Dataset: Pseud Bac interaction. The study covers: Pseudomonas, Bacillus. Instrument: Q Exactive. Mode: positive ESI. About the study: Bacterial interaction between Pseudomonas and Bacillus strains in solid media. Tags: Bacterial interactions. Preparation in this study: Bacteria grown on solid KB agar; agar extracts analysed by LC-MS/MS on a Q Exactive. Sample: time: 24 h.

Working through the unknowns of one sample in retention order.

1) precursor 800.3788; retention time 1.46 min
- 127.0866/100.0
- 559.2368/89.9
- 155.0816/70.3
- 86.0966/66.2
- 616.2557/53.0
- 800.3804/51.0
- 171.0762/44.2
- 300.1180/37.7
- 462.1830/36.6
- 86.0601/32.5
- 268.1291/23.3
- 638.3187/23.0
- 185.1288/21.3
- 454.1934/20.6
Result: C33H54N9O14+; most likely C33H53N9O14 as [M+H]+. No structure assigned. Class: Polypeptides. (p = 0.78).
Peak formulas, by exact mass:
- 86.0601 C4H8NO+
- 86.0966 C5H12N+
- 127.0866 C6H11N2O+
- 155.0816 C7H11N2O2+
- 171.0762 C7H11N2O3+
- 185.1288 C9H17N2O2+
- 268.1291 C12H18N3O4+
- 800.3804 precursor

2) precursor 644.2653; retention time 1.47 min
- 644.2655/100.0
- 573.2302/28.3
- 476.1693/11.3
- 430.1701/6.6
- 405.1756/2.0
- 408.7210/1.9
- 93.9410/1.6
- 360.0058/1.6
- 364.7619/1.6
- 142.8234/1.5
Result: C27H39N7NaO10+; most likely C27H39N7O10 as [M+Na]+. No structure assigned. This ion alone may not settle the call. (p = 0.88)

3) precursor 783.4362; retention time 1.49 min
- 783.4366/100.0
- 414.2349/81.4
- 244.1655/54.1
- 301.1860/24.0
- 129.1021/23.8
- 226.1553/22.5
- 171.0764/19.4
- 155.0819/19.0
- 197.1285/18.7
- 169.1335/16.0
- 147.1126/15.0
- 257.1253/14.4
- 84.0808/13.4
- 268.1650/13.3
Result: Tentative composition C34H59N10O11+. (p = 0.50).
Peak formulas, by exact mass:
- 84.0808 C5H10N+
- 129.1021 C6H13N2O+
- 147.1126 C6H15N2O2+
- 155.0819 C7H11N2O2+
- 169.1335 C9H17N2O+
- 171.0764 C7H11N2O3+
- 197.1285 C10H17N2O2+
- 226.1553 C11H20N3O2+
- 244.1655 C11H22N3O3+
- 268.1650 C13H22N3O3+
- 783.4366 precursor

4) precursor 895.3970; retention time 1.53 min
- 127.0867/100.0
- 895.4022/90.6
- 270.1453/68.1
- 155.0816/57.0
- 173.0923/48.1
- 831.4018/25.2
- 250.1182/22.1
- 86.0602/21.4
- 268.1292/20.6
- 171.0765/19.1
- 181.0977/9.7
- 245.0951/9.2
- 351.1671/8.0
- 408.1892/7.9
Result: Tentatively CSCCC(NC(=O)C1CCCN1C(=O)CNC(=O)C1CC(O)CN1C(=O)C1CCCN1C(=O)CNC(=O)C1CC(O)CN1C(=O)C1CCCN1C(=O)CN)C(=O)NCC(=O)O or a related isomer (C38H58N10O13S, [M+H]+). (p = 0.51).
Peak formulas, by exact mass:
- 86.0602 C4H8NO+
- 127.0867 C6H11N2O+
- 155.0816 C7H11N2O2+
- 171.0765 C7H11N2O3+
- 173.0923 C7H13N2O3+
- 895.4022 precursor

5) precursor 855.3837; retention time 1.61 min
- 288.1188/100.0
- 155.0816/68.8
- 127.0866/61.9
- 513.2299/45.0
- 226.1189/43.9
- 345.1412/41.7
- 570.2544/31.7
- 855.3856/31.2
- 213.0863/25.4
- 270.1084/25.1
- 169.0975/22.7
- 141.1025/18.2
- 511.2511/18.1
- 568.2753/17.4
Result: Fragments with one fitting formula: 169.0975 C8H13N2O2+, 155.0816 C7H11N2O2+, 141.1025 C7H13N2O+, 127.0866 C6H11N2O+.

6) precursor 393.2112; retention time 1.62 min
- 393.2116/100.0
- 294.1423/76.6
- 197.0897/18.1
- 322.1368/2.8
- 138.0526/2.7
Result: C17H30N4NaO5+; most likely C17H30N4O5 as [M+Na]+. No structure assigned. (p = 0.84).
Possible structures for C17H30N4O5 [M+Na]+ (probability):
- CC(C)C(N)C(=O)NCC(=O)N1CCCC1C(=O)NC(C(=O)O)C(C)C (in silico), p=0.17
- not listed, p=0.83
Peak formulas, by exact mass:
- 197.0897 C7H14N2NaO3+ (loss of C10H16N2O2)
- 294.1423 C12H21N3NaO4+ (loss of C5H9NO)
- 393.2116 precursor

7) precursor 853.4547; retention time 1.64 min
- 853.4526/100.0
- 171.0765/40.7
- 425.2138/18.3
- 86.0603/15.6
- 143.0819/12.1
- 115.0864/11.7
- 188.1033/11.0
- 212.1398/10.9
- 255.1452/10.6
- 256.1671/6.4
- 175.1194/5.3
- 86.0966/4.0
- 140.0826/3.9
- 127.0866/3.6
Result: Tentative composition C36H61N12O12+. (p = 0.63).
Peak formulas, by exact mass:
- 86.0603 C4H8NO+
- 86.0966 C5H12N+
- 115.0864 C5H11N2O+
- 127.0866 C6H11N2O+
- 140.0826 C6H10N3O+
- 143.0819 C6H11N2O2+
- 171.0765 C7H11N2O3+
- 175.1194 C6H15N4O2+
- 188.1033 C7H14N3O3+
- 212.1398 C10H18N3O2+
- 853.4526 precursor

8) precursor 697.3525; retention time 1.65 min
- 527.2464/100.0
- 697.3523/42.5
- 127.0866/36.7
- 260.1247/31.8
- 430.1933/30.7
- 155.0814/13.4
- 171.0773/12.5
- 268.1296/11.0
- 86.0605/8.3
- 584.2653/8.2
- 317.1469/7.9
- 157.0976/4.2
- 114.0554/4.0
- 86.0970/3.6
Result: C30H49N8O11+; most likely C30H48N8O11 as [M+H]+. No structure assigned. Class: Polypeptides. (p = 0.81).
Peak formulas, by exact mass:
- 86.0605 C4H8NO+
- 114.0554 C5H8NO2+
- 127.0866 C6H11N2O+
- 155.0814 C7H11N2O2+
- 157.0976 C7H13N2O2+
- 171.0773 C7H11N2O3+
- 430.1933 C17H28N5O8+
- 584.2653 C24H38N7O10+ (loss of C6H11NO)
- 697.3523 precursor

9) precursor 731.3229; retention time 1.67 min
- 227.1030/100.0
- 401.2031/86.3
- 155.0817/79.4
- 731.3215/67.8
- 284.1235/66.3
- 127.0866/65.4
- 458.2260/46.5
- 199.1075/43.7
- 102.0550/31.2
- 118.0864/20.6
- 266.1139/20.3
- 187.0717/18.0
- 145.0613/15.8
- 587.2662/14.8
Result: C29H47N8O14+; most likely C29H46N8O14 as [M+H]+. No structure assigned. (p = 0.84).
Possible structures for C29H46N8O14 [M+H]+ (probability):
- CC(C)C(NC(=O)CNC(=O)C(CCC(=O)O)NC(=O)C1CCCN1C(=O)CNC(=O)C(CCC(=O)O)NC(=O)C(CO)NC(=O)CN)C(=O)O (in silico), p=0.17
- not listed, p=0.83
Peak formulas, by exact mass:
- 102.0550 C4H8NO2+
- 118.0864 C5H12NO2+
- 127.0866 C6H11N2O+
- 145.0613 C5H9N2O3+
- 155.0817 C7H11N2O2+
- 187.0717 C7H11N2O4+
- 199.1075 C9H15N2O3+
- 284.1235 C12H18N3O5+
- 731.3215 precursor

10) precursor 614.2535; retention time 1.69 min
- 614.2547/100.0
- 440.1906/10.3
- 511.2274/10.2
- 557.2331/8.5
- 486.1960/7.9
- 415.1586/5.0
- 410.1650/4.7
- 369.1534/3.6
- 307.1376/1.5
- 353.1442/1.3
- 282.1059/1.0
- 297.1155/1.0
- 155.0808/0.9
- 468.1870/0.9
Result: C26H37N7NaO9+; most likely C26H37N7O9 as [M+Na]+. No structure assigned. (p = 0.80).
Possible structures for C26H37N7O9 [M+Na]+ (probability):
- CC(NC(=O)CNC(=O)C1CC(O)CN1C(=O)C(Cc1ccccc1)NC(=O)CN)C(=O)NC(C)C(=O)NCC(=O)O (in silico), p=0.13
- not listed, p=0.87
Peak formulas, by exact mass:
- 155.0808 C7H11N2O2+
- 297.1155 C7H17N6O7+
- 511.2274 C23H32N6NaO6+ (loss of C3H5NO3)
- 614.2547 precursor

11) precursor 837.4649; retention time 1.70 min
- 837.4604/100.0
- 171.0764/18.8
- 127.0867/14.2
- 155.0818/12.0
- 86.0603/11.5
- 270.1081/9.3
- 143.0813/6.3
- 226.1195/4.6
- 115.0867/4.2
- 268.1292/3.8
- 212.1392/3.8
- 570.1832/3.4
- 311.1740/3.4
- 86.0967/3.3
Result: Fragments with one fitting formula: 171.0764 C7H11N2O3+, 155.0818 C7H11N2O2+, 143.0813 C6H11N2O2+, 127.0867 C6H11N2O+, 115.0867 C5H11N2O+, 86.0967 C5H12N+, 86.0603 C4H8NO+.

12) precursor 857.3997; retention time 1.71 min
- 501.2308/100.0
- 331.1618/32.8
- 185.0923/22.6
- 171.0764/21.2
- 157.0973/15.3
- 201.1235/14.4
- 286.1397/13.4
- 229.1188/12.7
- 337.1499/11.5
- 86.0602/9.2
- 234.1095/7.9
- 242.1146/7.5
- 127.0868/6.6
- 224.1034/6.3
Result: C35H57N10O15+; most likely C35H56N10O15 as [M+H]+. No structure assigned. (p = 0.77).
Peak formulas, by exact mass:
- 86.0602 C4H8NO+
- 127.0868 C6H11N2O+
- 157.0973 C7H13N2O2+
- 171.0764 C7H11N2O3+
- 185.0923 C8H13N2O3+
- 201.1235 C9H17N2O3+
- 224.1034 C10H14N3O3+
- 286.1397 C12H20N3O5+

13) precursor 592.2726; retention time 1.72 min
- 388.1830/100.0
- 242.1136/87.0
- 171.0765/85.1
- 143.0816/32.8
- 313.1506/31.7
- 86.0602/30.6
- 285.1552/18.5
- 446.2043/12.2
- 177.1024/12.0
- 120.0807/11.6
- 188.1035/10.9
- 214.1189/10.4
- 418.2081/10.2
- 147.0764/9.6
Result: C26H38N7O9+; most likely C26H37N7O9 as [M+H]+. No structure assigned. (p = 0.82).
Possible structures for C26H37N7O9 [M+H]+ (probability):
- CC(NC(=O)CNC(=O)C1CC(O)CN1C(=O)C(Cc1ccccc1)NC(=O)CN)C(=O)NC(C)C(=O)NCC(=O)O (in silico), p=0.15
- not listed, p=0.85
Peak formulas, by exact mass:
- 86.0602 C4H8NO+
- 120.0807 C8H10N+
- 143.0816 C6H11N2O2+
- 147.0764 C5H11N2O3+
- 171.0765 C7H11N2O3+
- 177.1024 C10H13N2O+
- 188.1035 C7H14N3O3+
- 214.1189 C9H16N3O3+
- 242.1136 C10H16N3O4+
- 388.1830 C15H26N5O7+
- 446.2043 C21H28N5O6+ (loss of C5H10N2O3)

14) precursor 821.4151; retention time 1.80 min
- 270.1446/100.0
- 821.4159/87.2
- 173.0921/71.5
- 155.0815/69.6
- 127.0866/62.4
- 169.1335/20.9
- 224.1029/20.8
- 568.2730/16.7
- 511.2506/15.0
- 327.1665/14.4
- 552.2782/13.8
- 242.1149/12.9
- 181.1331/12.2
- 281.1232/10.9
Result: Tentative composition C36H57N10O12+. (p = 0.52).
Peak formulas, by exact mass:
- 127.0866 C6H11N2O+
- 155.0815 C7H11N2O2+
- 169.1335 C9H17N2O+
- 173.0921 C7H13N2O3+
- 181.1331 C10H17N2O+
- 224.1029 C10H14N3O3+
- 242.1149 C11H12N7+
- 270.1446 C12H20N3O4+
- 821.4159 precursor

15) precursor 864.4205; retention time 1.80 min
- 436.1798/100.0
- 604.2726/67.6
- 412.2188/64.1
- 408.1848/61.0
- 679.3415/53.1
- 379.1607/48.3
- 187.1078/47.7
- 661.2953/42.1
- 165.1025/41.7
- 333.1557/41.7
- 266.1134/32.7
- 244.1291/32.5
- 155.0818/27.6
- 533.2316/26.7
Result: Fragments with one fitting formula: 165.1025 C9H13N2O+, 155.0818 C7H11N2O2+.

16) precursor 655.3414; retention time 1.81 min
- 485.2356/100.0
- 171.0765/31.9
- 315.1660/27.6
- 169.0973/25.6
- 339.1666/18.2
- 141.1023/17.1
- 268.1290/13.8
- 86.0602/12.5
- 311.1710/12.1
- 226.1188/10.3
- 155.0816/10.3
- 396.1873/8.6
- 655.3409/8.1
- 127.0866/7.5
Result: C28H47N8O10+; most likely C28H46N8O10 as [M+H]+. No structure assigned. (p = 0.81).
Peak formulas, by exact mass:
- 86.0602 C4H8NO+
- 127.0866 C6H11N2O+
- 141.1023 C7H13N2O+
- 155.0816 C7H11N2O2+
- 169.0973 C8H13N2O2+
- 171.0765 C7H11N2O3+
- 226.1188 C10H16N3O3+
- 268.1290 C12H18N3O4+
- 485.2356 C20H33N6O8+ (loss of C8H14N2O2)
- 655.3409 precursor

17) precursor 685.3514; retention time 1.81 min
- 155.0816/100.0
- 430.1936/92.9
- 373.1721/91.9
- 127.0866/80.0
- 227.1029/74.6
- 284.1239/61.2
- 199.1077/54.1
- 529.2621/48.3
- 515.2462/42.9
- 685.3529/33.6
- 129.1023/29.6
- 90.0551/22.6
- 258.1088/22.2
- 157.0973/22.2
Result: Tentative composition C29H49N8O11+. (p = 0.67).
Peak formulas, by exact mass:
- 90.0551 C3H8NO2+
- 127.0866 C6H11N2O+
- 129.1023 C6H13N2O+
- 155.0816 C7H11N2O2+
- 157.0973 C7H13N2O2+
- 199.1077 C9H15N2O3+
- 227.1029 C10H15N2O4+
- 284.1239 C12H18N3O5+
- 430.1936 C17H28N5O8+
- 515.2462 C21H35N6O9+ (loss of C8H14N2O2)
- 685.3529 precursor

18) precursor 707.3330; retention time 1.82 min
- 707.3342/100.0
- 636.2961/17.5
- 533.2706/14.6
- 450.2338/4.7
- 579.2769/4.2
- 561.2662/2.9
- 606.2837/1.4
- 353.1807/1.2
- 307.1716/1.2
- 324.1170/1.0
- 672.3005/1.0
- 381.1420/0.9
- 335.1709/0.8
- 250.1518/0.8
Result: Tentative composition C29H48N8NaO11+. (p = 0.82).
Peak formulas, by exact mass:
- 606.2837 C25H41N7NaO9+ (loss of C4H7NO2)
- 707.3342 precursor

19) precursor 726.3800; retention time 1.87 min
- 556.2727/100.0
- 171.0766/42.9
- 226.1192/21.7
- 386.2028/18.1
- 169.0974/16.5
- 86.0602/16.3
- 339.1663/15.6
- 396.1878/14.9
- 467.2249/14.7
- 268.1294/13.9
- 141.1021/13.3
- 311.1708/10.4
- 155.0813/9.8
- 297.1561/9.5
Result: Tentative composition C31H52N9O11+. This scan alone may not settle the call. (p = 0.57).
Peak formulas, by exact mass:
- 86.0602 C4H8NO+
- 141.1021 C7H13N2O+
- 155.0813 C7H11N2O2+
- 169.0974 C8H13N2O2+
- 171.0766 C7H11N2O3+
- 226.1192 C10H16N3O3+

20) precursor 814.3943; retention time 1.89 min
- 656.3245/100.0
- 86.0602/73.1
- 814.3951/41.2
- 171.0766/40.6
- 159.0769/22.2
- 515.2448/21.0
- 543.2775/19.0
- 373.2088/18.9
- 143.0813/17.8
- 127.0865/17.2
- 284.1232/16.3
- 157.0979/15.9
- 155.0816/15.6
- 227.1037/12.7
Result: Fragments with one fitting formula: 171.0766 C7H11N2O3+, 155.0816 C7H11N2O2+, 143.0813 C6H11N2O2+, 86.0602 C4H8NO+.

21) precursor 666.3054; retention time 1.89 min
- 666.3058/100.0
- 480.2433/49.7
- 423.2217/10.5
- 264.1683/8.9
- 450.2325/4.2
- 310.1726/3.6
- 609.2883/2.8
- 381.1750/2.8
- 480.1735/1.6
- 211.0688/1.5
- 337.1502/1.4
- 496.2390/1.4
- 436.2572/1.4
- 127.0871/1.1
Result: C27H45N7NaO11+; most likely C27H45N7O11 as [M+Na]+. No structure assigned. This ion alone may not settle the call. (p = 0.86).
Peak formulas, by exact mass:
- 264.1683 C12H23N3NaO2+
- 666.3058 precursor

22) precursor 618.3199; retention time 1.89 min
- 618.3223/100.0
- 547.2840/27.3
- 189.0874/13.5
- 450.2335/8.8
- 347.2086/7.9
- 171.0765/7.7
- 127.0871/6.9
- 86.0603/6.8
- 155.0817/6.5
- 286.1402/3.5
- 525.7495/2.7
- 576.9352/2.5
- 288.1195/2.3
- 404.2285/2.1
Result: C27H45N7NaO8+; most likely C27H45N7O8 as [M+Na]+. No structure assigned. This ion alone may not settle the call. (p = 0.71).
Peak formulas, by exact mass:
- 86.0603 C4H8NO+
- 127.0871 C6H11N2O+
- 155.0817 C7H11N2O2+
- 171.0765 C7H11N2O3+
- 189.0874 C7H13N2O4+
- 547.2840 C24H40N6NaO7+ (loss of C3H5NO)
- 618.3223 precursor

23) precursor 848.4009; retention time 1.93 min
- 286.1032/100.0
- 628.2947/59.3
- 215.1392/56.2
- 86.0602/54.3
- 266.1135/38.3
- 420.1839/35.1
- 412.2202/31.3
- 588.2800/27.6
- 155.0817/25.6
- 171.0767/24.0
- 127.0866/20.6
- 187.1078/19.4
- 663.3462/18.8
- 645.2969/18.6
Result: Fragments with one fitting formula: 171.0767 C7H11N2O3+, 155.0817 C7H11N2O2+, 127.0866 C6H11N2O+, 86.0602 C4H8NO+.

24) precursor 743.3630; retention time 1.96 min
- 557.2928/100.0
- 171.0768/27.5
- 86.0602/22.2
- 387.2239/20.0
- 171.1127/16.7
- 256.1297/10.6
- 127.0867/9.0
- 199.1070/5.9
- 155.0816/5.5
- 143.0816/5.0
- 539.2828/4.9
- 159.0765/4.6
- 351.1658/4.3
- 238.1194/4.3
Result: Fragments with one fitting formula: 171.0768 C7H11N2O3+, 155.0816 C7H11N2O2+, 127.0867 C6H11N2O+, 86.0602 C4H8NO+.

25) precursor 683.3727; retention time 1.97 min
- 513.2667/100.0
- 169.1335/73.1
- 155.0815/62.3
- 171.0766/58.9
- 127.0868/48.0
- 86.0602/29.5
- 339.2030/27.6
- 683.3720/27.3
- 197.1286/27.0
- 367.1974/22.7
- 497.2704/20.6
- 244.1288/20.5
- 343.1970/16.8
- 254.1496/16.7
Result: Tentative composition C30H51N8O10+. (p = 0.63).
Peak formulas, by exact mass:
- 86.0602 C4H8NO+
- 127.0868 C6H11N2O+
- 155.0815 C7H11N2O2+
- 169.1335 C9H17N2O+
- 171.0766 C7H11N2O3+
- 197.1286 C10H17N2O2+
- 244.1288 C10H18N3O4+
- 254.1496 C12H20N3O3+
- 513.2667 C22H37N6O8+ (loss of C8H14N2O2)
- 683.3720 precursor

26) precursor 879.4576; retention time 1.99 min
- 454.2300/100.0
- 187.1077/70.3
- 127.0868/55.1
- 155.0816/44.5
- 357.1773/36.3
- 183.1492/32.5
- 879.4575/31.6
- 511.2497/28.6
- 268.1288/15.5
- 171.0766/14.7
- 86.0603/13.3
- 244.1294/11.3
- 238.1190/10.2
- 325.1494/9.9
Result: Tentative composition C39H63N10O13+. (p = 0.68).
Peak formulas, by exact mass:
- 86.0603 C4H8NO+
- 127.0868 C6H11N2O+
- 155.0816 C7H11N2O2+
- 171.0766 C7H11N2O3+
- 183.1492 C10H19N2O+
- 187.1077 C8H15N2O3+
- 238.1190 C11H16N3O3+
- 244.1294 C10H18N3O4+
- 268.1288 C12H18N3O4+
- 879.4575 precursor

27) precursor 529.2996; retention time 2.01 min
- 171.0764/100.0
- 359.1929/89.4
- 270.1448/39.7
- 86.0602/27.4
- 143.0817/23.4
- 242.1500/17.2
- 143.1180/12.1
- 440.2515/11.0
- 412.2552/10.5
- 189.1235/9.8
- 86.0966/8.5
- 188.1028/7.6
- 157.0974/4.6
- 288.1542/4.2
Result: C23H41N6O8+; most likely C23H40N6O8 as [M+H]+. No structure assigned. Class: Carboxylic acids and derivatives. (p = 0.88).
Peak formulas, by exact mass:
- 86.0602 C4H8NO+
- 86.0966 C5H12N+
- 143.0817 C6H11N2O2+
- 143.1180 C7H15N2O+
- 157.0974 C7H13N2O2+
- 171.0764 C7H11N2O3+
- 188.1028 C7H14N3O3+
- 189.1235 C8H17N2O3+
- 242.1500 C11H20N3O3+
- 270.1448 C12H20N3O4+
- 359.1929 C15H27N4O6+ (loss of C8H14N2O2)
- 412.2552 C19H34N5O5+ (loss of C4H7NO3)
- 440.2515 C20H34N5O6+ (loss of C3H7NO2)

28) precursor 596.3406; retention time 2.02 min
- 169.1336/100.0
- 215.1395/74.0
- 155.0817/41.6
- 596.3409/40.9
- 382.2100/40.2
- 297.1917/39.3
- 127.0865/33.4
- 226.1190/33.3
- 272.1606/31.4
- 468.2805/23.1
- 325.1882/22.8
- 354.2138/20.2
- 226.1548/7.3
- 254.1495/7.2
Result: C27H46N7O8+; most likely C27H45N7O8 as [M+H]+. No structure assigned. Class: Polypeptides. (p = 0.78).
Peak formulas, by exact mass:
- 127.0865 C6H11N2O+
- 155.0817 C7H11N2O2+
- 169.1336 C9H17N2O+
- 215.1395 C10H19N2O3+
- 226.1190 C10H16N3O3+
- 226.1548 C11H20N3O2+
- 254.1495 C12H20N3O3+
- 325.1882 C15H25N4O4+
- 468.2805 C22H38N5O6+ (loss of C5H8N2O2)
- 596.3409 precursor

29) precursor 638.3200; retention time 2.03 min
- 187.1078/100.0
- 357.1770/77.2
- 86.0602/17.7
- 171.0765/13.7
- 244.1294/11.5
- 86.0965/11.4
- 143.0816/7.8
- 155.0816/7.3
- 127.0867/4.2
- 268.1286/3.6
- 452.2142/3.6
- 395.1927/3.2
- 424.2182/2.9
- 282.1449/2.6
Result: Fragments with one fitting formula: 171.0765 C7H11N2O3+, 155.0816 C7H11N2O2+, 143.0816 C6H11N2O2+, 86.0965 C5H12N+, 86.0602 C4H8NO+.
